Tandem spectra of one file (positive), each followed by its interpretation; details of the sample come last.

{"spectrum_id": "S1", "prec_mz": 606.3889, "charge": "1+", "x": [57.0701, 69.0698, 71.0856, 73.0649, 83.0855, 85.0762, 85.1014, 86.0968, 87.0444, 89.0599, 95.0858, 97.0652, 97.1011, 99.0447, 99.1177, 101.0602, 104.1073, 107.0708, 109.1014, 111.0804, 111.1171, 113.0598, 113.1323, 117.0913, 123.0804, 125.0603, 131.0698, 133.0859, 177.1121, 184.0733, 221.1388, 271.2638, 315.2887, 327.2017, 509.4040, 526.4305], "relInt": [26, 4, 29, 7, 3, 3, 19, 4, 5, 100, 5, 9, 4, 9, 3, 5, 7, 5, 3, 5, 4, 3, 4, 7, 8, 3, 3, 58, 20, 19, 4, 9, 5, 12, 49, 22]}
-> Ion C27H60NO11S+, likely [M+NH4]+ of C27H56O11S; structure open. Class: Organic sulfuric acids and derivatives. Estimated probability 0.88. RT = 553 s.
Peaks:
  m/z 509.4040 C27H57O8+
  m/z 327.2017 C14H31O8+
  m/z 315.2887 C19H39O3+
  m/z 271.2638 C17H35O2+
  m/z 221.1388 C10H21O5+
  m/z 184.0733 C9H12O4+•
  m/z 177.1121 C8H17O4+
  m/z 133.0859 C6H13O3+
  m/z 123.0804 C8H11O+
  m/z 117.0913 C6H13O2+
  m/z 113.1323 C8H17+
  m/z 111.0804 C7H11O+
  m/z 107.0708 C4H11O3+
  m/z 101.0602 C5H9O2+
  m/z 99.0447 C5H7O2+
  m/z 97.1011 C7H13+
  m/z 97.0652 C6H9O+
  m/z 95.0858 C7H11+
  m/z 89.0599 C4H9O2+
  m/z 87.0444 C4H7O2+
  m/z 85.1014 C6H13+
  m/z 73.0649 C4H9O+
  m/z 71.0856 C5H11+
  m/z 57.0701 C4H9+
Ranked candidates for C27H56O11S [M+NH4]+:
  CCCCCCCCCCCCCOCCOCCOCCOCCOCCOCCOCCOS(=O)(=O)O, p=47%
  not listed, p=53%

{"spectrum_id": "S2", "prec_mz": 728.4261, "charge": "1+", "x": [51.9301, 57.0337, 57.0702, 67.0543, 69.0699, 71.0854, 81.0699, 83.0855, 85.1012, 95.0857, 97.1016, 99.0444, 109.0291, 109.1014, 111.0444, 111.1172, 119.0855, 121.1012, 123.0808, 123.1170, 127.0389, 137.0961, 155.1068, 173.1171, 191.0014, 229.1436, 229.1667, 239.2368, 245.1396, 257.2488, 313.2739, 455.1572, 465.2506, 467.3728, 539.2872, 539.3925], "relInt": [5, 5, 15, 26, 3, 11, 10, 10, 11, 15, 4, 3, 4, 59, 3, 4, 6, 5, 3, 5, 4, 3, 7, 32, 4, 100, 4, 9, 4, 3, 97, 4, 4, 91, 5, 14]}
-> A weak lead: SQDG 25:1;O, C34H62O13S, [M+NH4]+. Estimated probability 0.82. RT = 556 s.
Peaks:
  m/z 539.2872 C25H47O10S+
  m/z 465.2506 C22H41O8S+
  m/z 313.2739 C19H37O3+
  m/z 239.2368 C16H31O+
  m/z 229.1436 C12H21O4+
  m/z 173.1171 C9H17O3+
  m/z 155.1068 C9H15O2+
  m/z 127.0389 C6H7O3+
  m/z 123.1170 C9H15+
  m/z 121.1012 C9H13+
  m/z 119.0855 C9H11+
  m/z 109.1014 C8H13+
  m/z 109.0291 C6H5O2+
  m/z 97.1016 C7H13+
  m/z 95.0857 C7H11+
  m/z 85.1012 C6H13+
  m/z 83.0855 C6H11+
  m/z 81.0699 C6H9+
  m/z 71.0854 C5H11+
  m/z 67.0543 C5H7+
  m/z 57.0702 C4H9+
  m/z 57.0337 C3H5O+

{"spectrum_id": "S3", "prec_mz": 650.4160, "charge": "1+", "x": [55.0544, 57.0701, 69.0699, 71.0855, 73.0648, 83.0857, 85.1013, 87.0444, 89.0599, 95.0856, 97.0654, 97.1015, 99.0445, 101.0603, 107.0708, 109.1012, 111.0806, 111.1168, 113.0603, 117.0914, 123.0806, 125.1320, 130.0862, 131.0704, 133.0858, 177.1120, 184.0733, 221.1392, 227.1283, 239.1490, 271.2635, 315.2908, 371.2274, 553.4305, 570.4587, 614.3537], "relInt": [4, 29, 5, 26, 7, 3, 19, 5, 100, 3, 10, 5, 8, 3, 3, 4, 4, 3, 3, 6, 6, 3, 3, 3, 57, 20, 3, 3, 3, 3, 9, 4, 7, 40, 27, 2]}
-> [M+NH4]+ of C29H60O12S; a weak lead is CCCCCCCCCCCCCOCCOCCOCCOCCOCCOCCOCCOCCOS(=O)(=O)O or something close to it. Estimated probability 0.51. RT = 558 s.
Peaks:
  m/z 553.4305 C29H61O9+
  m/z 371.2274 C16H35O9+
  m/z 271.2635 C17H35O2+
  m/z 177.1120 C8H17O4+
  m/z 133.0858 C6H13O3+
  m/z 123.0806 C8H11O+
  m/z 117.0914 C6H13O2+
  m/z 111.0806 C7H11O+
  m/z 99.0445 C5H7O2+
  m/z 97.1015 C7H13+
  m/z 97.0654 C6H9O+
  m/z 89.0599 C4H9O2+
  m/z 87.0444 C4H7O2+
  m/z 85.1013 C6H13+
  m/z 73.0648 C4H9O+
  m/z 71.0855 C5H11+
  m/z 69.0699 C5H9+
  m/z 57.0701 C4H9+
  m/z 55.0544 C4H7+
Ranked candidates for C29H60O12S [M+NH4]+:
  CCCCCCCCCCCCCOCCOCCOCCOCCOCCOCCOCCOCCOS(=O)(=O)O, p=40%
  not listed, p=60%

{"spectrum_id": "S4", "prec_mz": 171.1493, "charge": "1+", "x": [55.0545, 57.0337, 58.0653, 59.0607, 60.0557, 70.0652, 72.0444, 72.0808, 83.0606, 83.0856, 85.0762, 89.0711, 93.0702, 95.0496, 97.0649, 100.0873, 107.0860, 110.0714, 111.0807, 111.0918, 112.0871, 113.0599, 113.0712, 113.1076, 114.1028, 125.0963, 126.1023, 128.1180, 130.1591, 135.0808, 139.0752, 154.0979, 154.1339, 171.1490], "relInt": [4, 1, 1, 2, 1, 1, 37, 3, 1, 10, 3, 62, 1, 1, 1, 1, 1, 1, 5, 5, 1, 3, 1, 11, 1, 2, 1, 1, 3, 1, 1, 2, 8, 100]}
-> [M+H]+ of C9H18N2O; best candidate, uncertain: 3-Cyclohexyl-1,1-dimethylurea, CN(C)C(=O)NC1CCCCC1. Estimated probability 0.66. RT = 568 s.
Peaks:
  m/z 171.1490 C9H19N2O+ (precursor)
  m/z 113.1076 C6H13N2+
  m/z 111.0918 C6H11N2+
  m/z 111.0807 C7H11O+
  m/z 89.0711 C3H9N2O+
  m/z 85.0762 C4H9N2+
  m/z 83.0856 C6H11+
  m/z 72.0808 C4H10N+
  m/z 72.0444 C3H6NO+
  m/z 55.0545 C4H7+
Ranked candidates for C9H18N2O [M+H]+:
  3-Cyclohexyl-1,1-dimethylurea, CN(C)C(=O)NC1CCCCC1, p=66%
  not listed, p=34%

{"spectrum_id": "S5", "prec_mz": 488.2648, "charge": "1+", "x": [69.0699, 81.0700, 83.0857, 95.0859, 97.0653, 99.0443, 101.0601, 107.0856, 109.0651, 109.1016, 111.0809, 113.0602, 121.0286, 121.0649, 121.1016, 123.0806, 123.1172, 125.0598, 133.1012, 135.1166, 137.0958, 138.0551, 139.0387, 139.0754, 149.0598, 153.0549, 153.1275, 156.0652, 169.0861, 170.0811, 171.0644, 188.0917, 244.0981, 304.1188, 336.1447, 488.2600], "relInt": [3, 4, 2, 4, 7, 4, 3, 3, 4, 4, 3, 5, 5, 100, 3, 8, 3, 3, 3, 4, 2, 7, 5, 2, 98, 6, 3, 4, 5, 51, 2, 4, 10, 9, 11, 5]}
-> Best ion formula, uncertain: C27H38NO7+. Estimated probability 0.59. RT = 570 s.
Peaks:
  m/z 488.2600 C27H38NO7+ (precursor)
  m/z 336.1447 C17H22NO6+
  m/z 304.1188 C16H18NO5+
  m/z 244.0981 C14H14NO3+
  m/z 188.0917 C8H14NO4+
  m/z 170.0811 C8H12NO3+
  m/z 169.0861 C9H13O3+
  m/z 153.0549 C8H9O3+
  m/z 149.0598 C9H9O2+
  m/z 139.0387 C7H7O3+
  m/z 138.0551 C7H8NO2+
  m/z 123.0806 C8H11O+
  m/z 121.0649 C8H9O+
  m/z 121.0286 C7H5O2+
  m/z 113.0602 C6H9O2+
  m/z 109.1016 C8H13+
  m/z 109.0651 C7H9O+
  m/z 99.0443 C5H7O2+
  m/z 97.0653 C6H9O+
  m/z 95.0859 C7H11+
  m/z 81.0700 C6H9+

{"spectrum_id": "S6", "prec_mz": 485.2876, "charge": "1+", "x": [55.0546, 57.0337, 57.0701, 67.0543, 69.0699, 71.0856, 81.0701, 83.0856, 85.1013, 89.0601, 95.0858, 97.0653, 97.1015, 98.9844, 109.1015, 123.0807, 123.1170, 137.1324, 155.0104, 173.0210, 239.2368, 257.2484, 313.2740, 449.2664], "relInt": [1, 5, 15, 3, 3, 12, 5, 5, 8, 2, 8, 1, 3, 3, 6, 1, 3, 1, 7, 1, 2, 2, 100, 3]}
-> A weak lead: LPG 16:0, C22H45O9P, [M+H]+. Estimated probability 0.69. RT = 575 s.
Peaks:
  m/z 313.2740 C19H37O3+
  m/z 155.0104 C3H8O5P+
  m/z 109.1015 C8H13+
  m/z 95.0858 C7H11+
  m/z 85.1013 C6H13+
  m/z 83.0856 C6H11+
  m/z 81.0701 C6H9+
  m/z 71.0856 C5H11+
  m/z 57.0701 C4H9+
  m/z 57.0337 C3H5O+

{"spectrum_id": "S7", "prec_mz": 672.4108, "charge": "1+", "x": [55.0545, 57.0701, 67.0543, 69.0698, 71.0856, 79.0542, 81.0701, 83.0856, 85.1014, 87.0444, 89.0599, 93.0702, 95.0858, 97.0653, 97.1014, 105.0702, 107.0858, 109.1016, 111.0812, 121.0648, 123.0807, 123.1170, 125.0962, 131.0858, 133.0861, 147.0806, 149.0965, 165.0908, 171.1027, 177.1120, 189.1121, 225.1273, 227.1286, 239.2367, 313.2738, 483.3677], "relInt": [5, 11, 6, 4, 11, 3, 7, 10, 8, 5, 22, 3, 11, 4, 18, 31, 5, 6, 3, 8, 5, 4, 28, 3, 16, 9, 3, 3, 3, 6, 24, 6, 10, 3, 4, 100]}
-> Low-mass fragments fit 133.0861 C6H13O3+, 125.0962 C8H13O+, 121.0648 C8H9O+, 109.1016 C8H13+, 107.0858 C8H11+, 105.0702 C8H9+, 97.1014 C7H13+, 95.0858 C7H11+, 89.0599 C4H9O2+, 87.0444 C4H7O2+, 85.1014 C6H13+, 83.0856 C6H11+, 81.0701 C6H9+, 71.0856 C5H11+, 67.0543 C5H7+, 57.0701 C4H9+, 55.0545 C4H7+. Commonly read as 133.0861 (polyethylene glycol unit), 89.0599 (polyethylene glycol unit), though other structures fit. Ranked ion formulas (unconfirmed): C38H58NO9+ (100% of fragment height); C31H63NO12P+ (100% of fragment height). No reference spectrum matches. RT = 580 s

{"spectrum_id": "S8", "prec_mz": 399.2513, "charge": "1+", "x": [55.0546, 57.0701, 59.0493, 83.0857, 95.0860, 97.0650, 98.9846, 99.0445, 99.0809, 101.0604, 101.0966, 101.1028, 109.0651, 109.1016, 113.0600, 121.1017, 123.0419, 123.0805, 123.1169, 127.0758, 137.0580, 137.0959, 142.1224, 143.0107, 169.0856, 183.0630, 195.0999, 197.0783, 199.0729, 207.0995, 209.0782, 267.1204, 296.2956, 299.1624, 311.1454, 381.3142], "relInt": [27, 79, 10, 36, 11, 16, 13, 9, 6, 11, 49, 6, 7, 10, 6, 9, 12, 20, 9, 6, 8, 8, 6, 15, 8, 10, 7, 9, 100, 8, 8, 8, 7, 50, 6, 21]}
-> [M+H]+ of C18H39O7P, probably Tri(butoxyethyl)phosphate, CCCCOCCOP(=O)(OCCOCCCC)OCCOCCCC. Class: Organic phosphoric acids and derivatives. Estimated probability 0.80. RT = 580 s.
Peaks:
  m/z 299.1624 C12H28O6P+ (*OP(=O)(OCCOCCCC)OCCOCCCC)
  m/z 199.0729 C6H16O5P+
  m/z 169.0856 C9H13O3+
  m/z 143.0107 C2H8O5P+
  m/z 137.0959 C9H13O+
  m/z 127.0758 C7H11O2+
  m/z 123.1169 C9H15+
  m/z 123.0805 C8H11O+
  m/z 121.1017 C9H13+
  m/z 113.0600 C6H9O2+
  m/z 109.1016 C8H13+
  m/z 109.0651 C7H9O+
  m/z 101.0966 C6H13O+ (*CCOCCCC)
  m/z 101.0604 C5H9O2+
  m/z 99.0809 C6H11O+
  m/z 99.0445 C5H7O2+
  m/z 98.9846 H4O4P+
  m/z 97.0650 C6H9O+
  m/z 95.0860 C7H11+
  m/z 83.0857 C6H11+
  m/z 59.0493 C3H7O+
  m/z 57.0701 C4H9+ (*CCCC)
  m/z 55.0546 C4H7+
Ranked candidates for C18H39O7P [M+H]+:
  Tri(butoxyethyl)phosphate, CCCCOCCOP(=O)(OCCOCCCC)OCCOCCCC, p=80%
  tris[2-(2-methylpropoxy)ethyl] phosphate, CC(C)COCCOP(=O)(OCCOCC(C)C)OCCOCC(C)C, p=4%
  not listed, p=16%

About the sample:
Mass spectrometer: Q Exactive
Run type: pooled QC
Method: positive mode, Q Exactive, MS2 DDA
Data set: DOM LCMS Interlab Ring Trial - Lab 2
Keywords: Interlab DOM LCMS ring trial
MassIVE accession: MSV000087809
